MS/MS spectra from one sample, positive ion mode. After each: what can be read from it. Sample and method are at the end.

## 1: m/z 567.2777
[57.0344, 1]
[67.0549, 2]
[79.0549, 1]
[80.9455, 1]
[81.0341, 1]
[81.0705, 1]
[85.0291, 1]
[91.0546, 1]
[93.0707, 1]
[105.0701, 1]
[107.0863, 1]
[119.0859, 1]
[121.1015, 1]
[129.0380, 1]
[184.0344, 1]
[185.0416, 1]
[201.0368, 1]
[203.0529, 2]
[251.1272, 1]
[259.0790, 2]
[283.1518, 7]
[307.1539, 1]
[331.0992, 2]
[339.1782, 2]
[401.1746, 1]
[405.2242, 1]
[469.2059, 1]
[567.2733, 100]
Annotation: Small ions: 121.1015 C9H13+, 119.0859 C9H11+, 107.0863 C8H11+, 105.0701 C8H9+, 91.0546 C7H7+, 81.0705 C6H9+, 81.0341 C5H5O+, 79.0549 C6H7+. Collision energy 27.5.

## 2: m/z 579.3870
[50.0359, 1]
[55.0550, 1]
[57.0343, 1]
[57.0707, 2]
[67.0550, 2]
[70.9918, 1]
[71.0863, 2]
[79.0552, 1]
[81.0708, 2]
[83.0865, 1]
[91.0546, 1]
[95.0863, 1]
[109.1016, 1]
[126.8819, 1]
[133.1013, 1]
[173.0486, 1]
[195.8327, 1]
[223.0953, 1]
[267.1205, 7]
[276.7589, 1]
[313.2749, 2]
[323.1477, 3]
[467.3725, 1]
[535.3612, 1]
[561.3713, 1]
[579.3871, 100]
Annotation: Ion formula probably C31H56NaO8+. Collision energy 27.5.
Peaks:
- 55.0550 C4H7+
- 57.0343 C3H5O+
- 57.0707 C4H9+
- 67.0550 C5H7+
- 71.0863 C5H11+
- 79.0552 C6H7+
- 81.0708 C6H9+
- 83.0865 C6H11+
- 91.0546 C7H7+
- 95.0863 C7H11+
- 109.1016 C8H13+
- 133.1013 C10H13+
- 223.0953 C10H16NaO4+
- 267.1205 C12H20NaO5+
- 313.2749 C19H37O3+
- 323.1477 C15H24NaO6+
- 467.3725 C26H52NaO5+
- 535.3612 C29H52NaO7+ (loss of C2H4O)
- 579.3871 precursor

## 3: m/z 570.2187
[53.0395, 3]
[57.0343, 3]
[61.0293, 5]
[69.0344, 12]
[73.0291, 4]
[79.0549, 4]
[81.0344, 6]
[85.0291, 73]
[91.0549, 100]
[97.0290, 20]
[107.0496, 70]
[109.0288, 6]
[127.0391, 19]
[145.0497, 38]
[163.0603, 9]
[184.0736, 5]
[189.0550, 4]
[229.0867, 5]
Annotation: Tentatively O=C(OCc1ccccc1)c1ccccc1OC1OC(COC2OC(CO)C(O)C(O)C2O)C(O)C(O)C1O or a related isomer (C26H32O13, [M+NH4]+). Collision energy 27.5.
Peaks:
- 61.0293 C2H5O2+
- 69.0344 C4H5O+
- 81.0344 C5H5O+
- 85.0291 C4H5O2+
- 91.0549 C7H7+
- 97.0290 C5H5O2+
- 107.0496 C7H7O+
- 109.0288 C6H5O2+
- 127.0391 C6H7O3+
- 145.0497 C6H9O4+
- 163.0603 C6H11O5+
- 189.0550 C11H9O3+
- 229.0867 C14H13O3+
Ranked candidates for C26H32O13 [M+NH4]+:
- O=C(OCc1ccccc1)c1ccccc1OC1OC(COC2OC(CO)C(O)C(O)C2O)C(O)C(O)C1O 0.18
- something else 0.82

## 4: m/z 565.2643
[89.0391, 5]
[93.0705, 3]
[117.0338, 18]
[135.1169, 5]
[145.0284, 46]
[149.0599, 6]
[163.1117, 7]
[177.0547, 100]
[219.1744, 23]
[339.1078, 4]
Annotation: Likely formula C29H40O11 ([M+H]+, ion C29H41O11+). Collision energy 27.5.
Peaks:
- 89.0391 C7H5+
- 117.0338 C8H5O+
- 135.1169 C10H15+
- 145.0284 C9H5O2+
- 149.0599 C9H9O2+
- 163.1117 C11H15O+
- 177.0547 C10H9O3+
- 219.1744 C15H23O+

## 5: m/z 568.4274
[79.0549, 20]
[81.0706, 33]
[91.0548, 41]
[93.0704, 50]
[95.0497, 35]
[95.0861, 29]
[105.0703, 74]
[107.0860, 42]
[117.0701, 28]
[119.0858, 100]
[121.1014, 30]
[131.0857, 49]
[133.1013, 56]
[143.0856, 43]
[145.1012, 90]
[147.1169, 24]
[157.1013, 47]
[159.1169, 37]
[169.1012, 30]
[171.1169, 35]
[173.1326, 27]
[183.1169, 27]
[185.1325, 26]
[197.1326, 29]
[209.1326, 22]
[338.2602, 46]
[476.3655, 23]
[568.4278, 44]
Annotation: Ranked ion formulas (unconfirmed): C36H59NO2P+, score 0.09. Small ions: 173.1326 C13H17+, 171.1169 C13H15+, 169.1012 C13H13+, 159.1169 C12H15+, 157.1013 C12H13+, 147.1169 C11H15+, 145.1012 C11H13+, 143.0856 C11H11+, 133.1013 C10H13+, 131.0857 C10H11+, 121.1014 C9H13+, 119.0858 C9H11+, 117.0701 C9H9+, 107.0860 C8H11+, 105.0703 C8H9+, 95.0861 C7H11+, 95.0497 C6H7O+, 93.0704 C7H9+, 91.0548 C7H7+, 81.0706 C6H9+, 79.0549 C6H7+. Collision energy 27.5.

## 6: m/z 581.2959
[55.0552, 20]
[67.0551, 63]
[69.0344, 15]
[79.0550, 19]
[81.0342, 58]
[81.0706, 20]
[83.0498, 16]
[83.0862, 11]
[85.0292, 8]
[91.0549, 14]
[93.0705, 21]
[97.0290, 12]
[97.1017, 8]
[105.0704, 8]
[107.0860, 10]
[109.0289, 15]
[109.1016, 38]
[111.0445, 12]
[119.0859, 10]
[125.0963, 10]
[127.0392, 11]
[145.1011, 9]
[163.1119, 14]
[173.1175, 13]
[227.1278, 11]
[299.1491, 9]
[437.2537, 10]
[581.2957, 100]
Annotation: Small ions: 173.1175 C9H17O3+, 163.1119 C11H15O+, 145.1011 C11H13+, 127.0392 C6H7O3+, 125.0963 C8H13O+, 119.0859 C9H11+, 111.0445 C6H7O2+, 109.1016 C8H13+, 109.0289 C6H5O2+, 107.0860 C8H11+, 105.0704 C8H9+, 97.1017 C7H13+, 97.0290 C5H5O2+, 93.0705 C7H9+, 91.0549 C7H7+, 83.0862 C6H11+. Collision energy 27.5.

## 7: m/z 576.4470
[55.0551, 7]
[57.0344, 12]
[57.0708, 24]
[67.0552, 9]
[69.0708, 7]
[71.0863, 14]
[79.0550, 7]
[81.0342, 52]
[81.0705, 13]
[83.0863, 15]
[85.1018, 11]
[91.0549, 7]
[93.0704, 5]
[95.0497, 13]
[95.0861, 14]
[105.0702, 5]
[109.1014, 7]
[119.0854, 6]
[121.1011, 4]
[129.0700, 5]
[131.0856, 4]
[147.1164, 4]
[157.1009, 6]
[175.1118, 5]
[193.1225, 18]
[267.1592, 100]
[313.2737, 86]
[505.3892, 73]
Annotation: Ion formula probably C31H62NO8+. Collision energy 27.5.
Peaks:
- 55.0551 C4H7+
- 57.0344 C3H5O+
- 57.0708 C4H9+
- 67.0552 C5H7+
- 69.0708 C5H9+
- 71.0863 C5H11+
- 79.0550 C6H7+
- 81.0342 C5H5O+
- 81.0705 C6H9+
- 83.0863 C6H11+
- 85.1018 C6H13+
- 91.0549 C7H7+
- 93.0704 C7H9+
- 95.0497 C6H7O+
- 95.0861 C7H11+
- 105.0702 C8H9+
- 109.1014 C8H13+
- 119.0854 C9H11+
- 129.0700 C10H9+
- 131.0856 C10H11+
- 147.1164 C11H15+
- 157.1009 C12H13+
- 175.1118 C12H15O+
- 193.1225 C12H17O2+
- 267.1592 C15H23O4+
- 313.2737 C19H37O3+
- 505.3892 C31H53O5+ (loss of H9NO3)

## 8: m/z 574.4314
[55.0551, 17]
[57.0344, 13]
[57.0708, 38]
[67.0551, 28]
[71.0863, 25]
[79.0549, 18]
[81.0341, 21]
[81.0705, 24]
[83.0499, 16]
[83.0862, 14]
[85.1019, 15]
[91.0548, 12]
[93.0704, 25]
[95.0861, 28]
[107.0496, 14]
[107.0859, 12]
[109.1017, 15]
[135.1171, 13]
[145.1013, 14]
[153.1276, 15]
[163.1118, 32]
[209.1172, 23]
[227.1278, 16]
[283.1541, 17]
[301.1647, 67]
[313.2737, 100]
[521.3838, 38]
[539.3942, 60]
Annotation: Ion formula probably C31H60NO8+. Collision energy 27.5.
Peaks:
- 55.0551 C4H7+
- 57.0344 C3H5O+
- 57.0708 C4H9+
- 67.0551 C5H7+
- 71.0863 C5H11+
- 79.0549 C6H7+
- 81.0341 C5H5O+
- 81.0705 C6H9+
- 83.0499 C5H7O+
- 83.0862 C6H11+
- 85.1019 C6H13+
- 91.0548 C7H7+
- 93.0704 C7H9+
- 95.0861 C7H11+
- 107.0496 C7H7O+
- 107.0859 C8H11+
- 109.1017 C8H13+
- 135.1171 C10H15+
- 145.1013 C11H13+
- 153.1276 C10H17O+
- 163.1118 C11H15O+
- 209.1172 C12H17O3+
- 227.1278 C12H19O4+
- 283.1541 C15H23O5+
- 301.1647 C15H25O6+
- 313.2737 C19H37O3+
- 521.3838 C31H53O6+ (loss of 2 H2O + NH3)
- 539.3942 C31H55O7+ (loss of H2O + NH3)

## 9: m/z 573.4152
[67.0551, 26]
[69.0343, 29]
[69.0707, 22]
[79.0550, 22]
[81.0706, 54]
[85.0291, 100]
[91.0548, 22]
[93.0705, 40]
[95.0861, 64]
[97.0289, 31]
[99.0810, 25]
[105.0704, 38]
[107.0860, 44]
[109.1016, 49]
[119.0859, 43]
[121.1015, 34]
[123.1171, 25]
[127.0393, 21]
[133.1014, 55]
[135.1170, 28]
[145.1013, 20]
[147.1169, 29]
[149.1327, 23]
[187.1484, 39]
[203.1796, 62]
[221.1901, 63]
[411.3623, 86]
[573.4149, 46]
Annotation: Likely formula C35H56O6 ([M+H]+, ion C35H57O6+). Collision energy 27.5.
Peaks:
- 67.0551 C5H7+
- 69.0343 C4H5O+
- 69.0707 C5H9+
- 79.0550 C6H7+
- 81.0706 C6H9+
- 85.0291 C4H5O2+
- 91.0548 C7H7+
- 93.0705 C7H9+
- 95.0861 C7H11+
- 97.0289 C5H5O2+
- 99.0810 C6H11O+
- 105.0704 C8H9+
- 107.0860 C8H11+
- 109.1016 C8H13+
- 119.0859 C9H11+
- 121.1015 C9H13+
- 123.1171 C9H15+
- 127.0393 C6H7O3+
- 133.1014 C10H13+
- 135.1170 C10H15+
- 145.1013 C11H13+
- 147.1169 C11H15+
- 149.1327 C11H17+
- 187.1484 C14H19+
- 203.1796 C15H23+
- 221.1901 C15H25O+
- 411.3623 C29H47O+
- 573.4149 precursor

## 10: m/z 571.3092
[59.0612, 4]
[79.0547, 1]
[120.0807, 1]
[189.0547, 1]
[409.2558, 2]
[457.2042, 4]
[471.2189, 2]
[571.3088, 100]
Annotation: Small ions: 120.0807 C8H10N+, 79.0547 C6H7+. Collision energy 27.5.

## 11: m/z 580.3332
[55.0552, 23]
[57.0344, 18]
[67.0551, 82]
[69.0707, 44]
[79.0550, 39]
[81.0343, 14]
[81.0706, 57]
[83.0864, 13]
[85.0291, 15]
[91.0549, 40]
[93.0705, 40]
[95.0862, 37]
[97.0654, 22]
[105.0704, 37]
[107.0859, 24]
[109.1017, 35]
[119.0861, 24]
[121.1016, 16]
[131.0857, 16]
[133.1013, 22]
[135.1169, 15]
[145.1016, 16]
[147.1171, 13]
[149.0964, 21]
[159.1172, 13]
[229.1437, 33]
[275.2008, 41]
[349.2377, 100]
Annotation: Small ions: 159.1172 C12H15+, 149.0964 C10H13O+, 147.1171 C11H15+, 145.1016 C11H13+, 135.1169 C10H15+, 133.1013 C10H13+, 131.0857 C10H11+, 121.1016 C9H13+, 119.0861 C9H11+, 109.1017 C8H13+, 107.0859 C8H11+, 105.0704 C8H9+, 97.0654 C6H9O+, 95.0862 C7H11+, 93.0705 C7H9+, 91.0549 C7H7+. Collision energy 27.5.

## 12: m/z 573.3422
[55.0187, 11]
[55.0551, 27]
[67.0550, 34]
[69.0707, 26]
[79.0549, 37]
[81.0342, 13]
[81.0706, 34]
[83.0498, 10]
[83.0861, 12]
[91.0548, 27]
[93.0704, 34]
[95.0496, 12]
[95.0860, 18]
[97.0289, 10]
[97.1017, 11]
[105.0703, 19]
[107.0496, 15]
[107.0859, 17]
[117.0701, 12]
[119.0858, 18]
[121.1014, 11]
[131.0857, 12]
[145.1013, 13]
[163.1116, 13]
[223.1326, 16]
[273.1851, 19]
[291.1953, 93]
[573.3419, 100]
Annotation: Small ions: 163.1116 C11H15O+, 145.1013 C11H13+, 131.0857 C10H11+, 121.1014 C9H13+, 119.0858 C9H11+, 117.0701 C9H9+, 107.0859 C8H11+, 107.0496 C7H7O+, 105.0703 C8H9+, 97.1017 C7H13+, 97.0289 C5H5O2+, 95.0860 C7H11+, 95.0496 C6H7O+, 93.0704 C7H9+, 91.0548 C7H7+, 83.0861 C6H11+, 83.0498 C5H7O+, 81.0706 C6H9+, 81.0342 C5H5O+, 79.0549 C6H7+. Collision energy 27.5.

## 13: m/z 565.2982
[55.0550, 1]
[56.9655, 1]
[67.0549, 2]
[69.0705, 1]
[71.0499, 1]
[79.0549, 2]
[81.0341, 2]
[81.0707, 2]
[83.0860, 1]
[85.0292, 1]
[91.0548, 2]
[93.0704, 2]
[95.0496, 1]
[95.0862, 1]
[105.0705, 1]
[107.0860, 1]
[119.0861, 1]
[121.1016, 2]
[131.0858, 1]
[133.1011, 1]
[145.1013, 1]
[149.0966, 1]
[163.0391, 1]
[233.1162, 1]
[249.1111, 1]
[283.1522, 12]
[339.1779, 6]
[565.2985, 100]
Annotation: Possibly a dimer of the ion at 283.1522. Ranked ion formulas (unconfirmed): C28H46NaO10+, score 0.28. Small ions: 149.0966 C10H13O+, 145.1013 C11H13+, 133.1011 C10H13+, 131.0858 C10H11+, 121.1016 C9H13+, 119.0861 C9H11+, 107.0860 C8H11+, 105.0705 C8H9+, 95.0862 C7H11+, 95.0496 C6H7O+, 93.0704 C7H9+, 91.0548 C7H7+, 83.0860 C6H11+, 81.0341 C5H5O+, 79.0549 C6H7+, 69.0705 C5H9+. Collision energy 27.5.

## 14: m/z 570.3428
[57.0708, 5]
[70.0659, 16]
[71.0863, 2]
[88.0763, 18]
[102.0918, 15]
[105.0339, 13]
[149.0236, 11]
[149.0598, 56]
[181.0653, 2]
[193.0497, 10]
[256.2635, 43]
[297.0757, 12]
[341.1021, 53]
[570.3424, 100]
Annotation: Ranked ion formulas (unconfirmed): C33H48NO7+, score 0.85. Under C33H48NO7+: assigned ions: 341.1021 C19H17O6+, 297.0757 C17H13O5+, 256.2635 C16H34NO+, 193.0497 C10H9O4+, 149.0598 C9H9O2+, 149.0236 C8H5O3+, 105.0339 C7H5O+, 102.0918 C5H12NO+, 88.0763 C4H10NO+, 70.0659 C4H8N+, 57.0708 C4H9+. Collision energy 27.5.

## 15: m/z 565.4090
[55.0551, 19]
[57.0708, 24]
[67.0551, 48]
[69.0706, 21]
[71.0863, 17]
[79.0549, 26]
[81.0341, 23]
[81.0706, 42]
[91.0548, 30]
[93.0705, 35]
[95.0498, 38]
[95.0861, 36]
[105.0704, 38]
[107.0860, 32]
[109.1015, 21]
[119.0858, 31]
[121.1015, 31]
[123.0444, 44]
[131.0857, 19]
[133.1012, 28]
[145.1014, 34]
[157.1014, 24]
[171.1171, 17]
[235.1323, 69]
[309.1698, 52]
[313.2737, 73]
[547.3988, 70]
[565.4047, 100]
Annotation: Precursor loses H2O to 547.3988. Small ions: 171.1171 C13H15+, 157.1014 C12H13+, 145.1014 C11H13+, 133.1012 C10H13+, 131.0857 C10H11+, 123.0444 C7H7O2+, 121.1015 C9H13+, 119.0858 C9H11+, 109.1015 C8H13+, 107.0860 C8H11+, 105.0704 C8H9+, 95.0861 C7H11+, 95.0498 C6H7O+, 93.0705 C7H9+, 91.0548 C7H7+, 81.0341 C5H5O+. Collision energy 27.5.

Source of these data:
Species named by the depositors: Gardenia jasminoides
Mass spectrometer: Q Exactive
Project: Reference metabolome of Gardenia jasminoides, several tissues, redundant spectra removed
